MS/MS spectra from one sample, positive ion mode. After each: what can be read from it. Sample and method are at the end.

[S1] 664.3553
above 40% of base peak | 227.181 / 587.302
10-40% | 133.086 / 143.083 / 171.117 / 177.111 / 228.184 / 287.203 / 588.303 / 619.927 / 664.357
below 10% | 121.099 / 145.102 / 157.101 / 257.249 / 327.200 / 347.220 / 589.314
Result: Ion formula probably C31H54NO14+. This ion alone may not settle the call. Retention time: 5.7 min.

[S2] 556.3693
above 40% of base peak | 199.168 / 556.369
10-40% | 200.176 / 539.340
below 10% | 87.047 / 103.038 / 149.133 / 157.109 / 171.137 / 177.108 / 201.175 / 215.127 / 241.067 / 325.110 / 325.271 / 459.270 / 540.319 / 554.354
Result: Ion formula probably C26H54NO11+. Retention time: 5.6 min.
Annotated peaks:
  103.038 C4H7O3+
  149.133 C11H17+
  171.137 C10H19O2+
  199.168 C12H23O2+
  215.127 C11H19O4+
  539.340 C26H51O11+ loss of NH3
  556.369 C26H54NO11+ precursor

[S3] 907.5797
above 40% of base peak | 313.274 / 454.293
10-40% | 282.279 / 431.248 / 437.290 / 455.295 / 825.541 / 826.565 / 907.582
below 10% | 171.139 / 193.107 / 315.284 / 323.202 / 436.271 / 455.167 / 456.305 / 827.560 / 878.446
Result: Ion formula probably C42H89N2O14P2+. Retention time: 5.8 min.
Annotated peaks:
  193.107 C8H17O5+
  282.279 C18H36NO+
  313.274 C19H37O3+
  907.582 C42H89N2O14P2+ precursor

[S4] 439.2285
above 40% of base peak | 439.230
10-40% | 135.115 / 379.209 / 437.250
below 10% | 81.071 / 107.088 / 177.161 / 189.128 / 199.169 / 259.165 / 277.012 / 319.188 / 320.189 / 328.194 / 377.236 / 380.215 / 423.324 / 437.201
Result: Ion formula probably C21H36NaO8+. This scan alone may not settle the call. Retention time: 5.7 min.
Annotated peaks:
  81.071 C6H9+
  189.128 C13H17O+
  199.169 C12H23O2+
  259.165 C15H24NaO2+ loss of C6H12O6
  379.209 C19H32NaO6+ loss of C2H4O2
  439.230 C21H36NaO8+ precursor

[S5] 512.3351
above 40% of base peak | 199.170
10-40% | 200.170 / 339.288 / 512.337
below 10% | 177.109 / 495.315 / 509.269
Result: Ion formula probably C24H51NO8P+. Retention time: 5.6 min.
Annotated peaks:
  199.170 C12H23O2+
  339.288 C21H39O3+ loss of C3H12NO5P
  512.337 C24H51NO8P+ precursor
Ranked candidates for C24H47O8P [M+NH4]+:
  CCCC(=O)OCCCCCCCCOP(=O)(O)OCCCCCCCCOC(=O)CCC (8%)
  CC(C)(C)C(=O)OCCCCCCCOP(=O)(O)OCCCCCCCOC(=O)C(C)(C)C (3%)
  CCCCC(=O)OCCCCCCCOP(=O)(O)OCCCCCCCOC(=O)CCCC (3%)
  10-[10-acetyloxydecoxy(hydroxy)phosphoryl]oxydecyl acetate, CC(=O)OCCCCCCCCCCOP(=O)(O)OCCCCCCCCCCOC(C)=O (3%)
  not listed (83%)

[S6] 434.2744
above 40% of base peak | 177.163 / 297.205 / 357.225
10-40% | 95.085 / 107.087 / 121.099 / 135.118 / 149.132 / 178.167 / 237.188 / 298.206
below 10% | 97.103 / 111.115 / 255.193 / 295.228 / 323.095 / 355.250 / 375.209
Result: Ion C21H40NO8+, likely [M+NH4]+ of C21H36O8; structure open. This scan alone may not settle the call. Retention time: 5.7 min.
Annotated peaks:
  95.085 C7H11+
  149.132 C11H17+
  177.163 C13H21+
  297.205 C17H29O4+ loss of C4H11NO4
  357.225 C19H33O6+ loss of C2H7NO2
Ranked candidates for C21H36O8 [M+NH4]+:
  [7-acetyloxy-4,4-bis(3-acetyloxypropyl)heptyl] acetate, CC(=O)OCCCC(CCCOC(C)=O)(CCCOC(C)=O)CCCOC(C)=O (18%)
  [(2S,3S,4R)-2,3,4-triacetyloxytridecyl] acetate, CCCCCCCCCC(OC(C)=O)C(OC(C)=O)C(COC(C)=O)OC(C)=O (3%)
  not listed (79%)

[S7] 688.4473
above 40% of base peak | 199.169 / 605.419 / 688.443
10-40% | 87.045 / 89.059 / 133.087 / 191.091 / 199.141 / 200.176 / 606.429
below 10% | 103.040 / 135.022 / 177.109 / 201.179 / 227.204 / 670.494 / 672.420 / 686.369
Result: Ion formula probably C32H66NO14+. Retention time: 5.6 min.
Annotated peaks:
  87.045 C4H7O2+
  89.059 C4H9O2+
  191.091 C8H15O5+
  199.169 C12H23O2+
  688.443 C32H66NO14+ precursor

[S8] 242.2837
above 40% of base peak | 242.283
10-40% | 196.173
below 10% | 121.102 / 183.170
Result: Ion formula probably C16H36N+. Retention time: 5.8 min.

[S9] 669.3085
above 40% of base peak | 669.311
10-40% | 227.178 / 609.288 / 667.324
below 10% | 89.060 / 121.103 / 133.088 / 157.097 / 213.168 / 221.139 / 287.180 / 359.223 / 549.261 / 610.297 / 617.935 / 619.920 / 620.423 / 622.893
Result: Ion formula probably C31H50NaO14+. Retention time: 5.7 min.

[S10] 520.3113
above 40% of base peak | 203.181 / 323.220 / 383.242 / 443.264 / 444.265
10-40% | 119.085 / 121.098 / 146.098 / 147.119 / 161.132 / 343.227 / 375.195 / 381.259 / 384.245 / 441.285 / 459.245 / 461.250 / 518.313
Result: Ion formula C25H46NO10+; adduct and structure open. This scan alone may not settle the call. Retention time: 5.8 min.

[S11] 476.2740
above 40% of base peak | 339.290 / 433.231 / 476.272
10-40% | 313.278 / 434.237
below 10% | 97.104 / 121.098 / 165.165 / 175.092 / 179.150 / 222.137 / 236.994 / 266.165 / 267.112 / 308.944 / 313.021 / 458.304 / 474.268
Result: A weak lead: LPE 16:0, C21H44NO7P, [M+Na]+. Retention time: 5.8 min.

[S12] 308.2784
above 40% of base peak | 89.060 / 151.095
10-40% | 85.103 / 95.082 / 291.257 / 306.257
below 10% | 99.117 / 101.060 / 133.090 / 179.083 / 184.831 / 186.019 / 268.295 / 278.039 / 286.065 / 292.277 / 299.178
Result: Ion formula probably C16H38NO4+. This ion alone may not settle the call. Retention time: 5.8 min.
Annotated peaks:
  99.117 C7H15+
  101.060 C5H9O2+
  151.095 C6H15O4+ loss of C10H23N

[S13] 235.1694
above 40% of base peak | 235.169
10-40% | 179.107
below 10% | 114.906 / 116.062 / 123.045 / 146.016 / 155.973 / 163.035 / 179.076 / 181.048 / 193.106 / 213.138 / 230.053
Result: Ion C15H23O2+, likely [M+H]+ of C15H22O2; structure open. Retention time: 5.9 min.

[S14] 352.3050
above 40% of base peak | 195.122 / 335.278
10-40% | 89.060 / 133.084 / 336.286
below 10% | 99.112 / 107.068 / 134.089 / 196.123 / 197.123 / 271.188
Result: Ion formula probably C18H42NO5+. This scan alone may not settle the call. Retention time: 5.8 min.
Annotated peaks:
  195.122 C8H19O5+ loss of C10H23N
  335.278 C18H39O5+ loss of NH3
Ranked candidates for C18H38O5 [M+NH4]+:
  2-[2-[2-(2-decoxyethoxy)ethoxy]ethoxy]ethanol, CCCCCCCCCCOCCOCCOCCOCCO (27%)
  not listed (73%)

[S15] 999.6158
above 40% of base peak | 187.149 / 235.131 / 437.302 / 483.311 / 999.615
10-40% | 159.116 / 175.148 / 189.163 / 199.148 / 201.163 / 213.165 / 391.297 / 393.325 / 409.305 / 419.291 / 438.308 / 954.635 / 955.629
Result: Neutral losses: CO2 to 955.629. Formula: undetermined. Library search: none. Retention time: 5.7 min.

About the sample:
Organism or sample type: Homo sapiens
Mass spectrometer: maXis
Study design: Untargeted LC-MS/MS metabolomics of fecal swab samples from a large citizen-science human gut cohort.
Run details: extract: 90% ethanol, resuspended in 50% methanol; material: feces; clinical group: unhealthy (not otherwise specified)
Dataset: AmericanGut3K dataset
Repository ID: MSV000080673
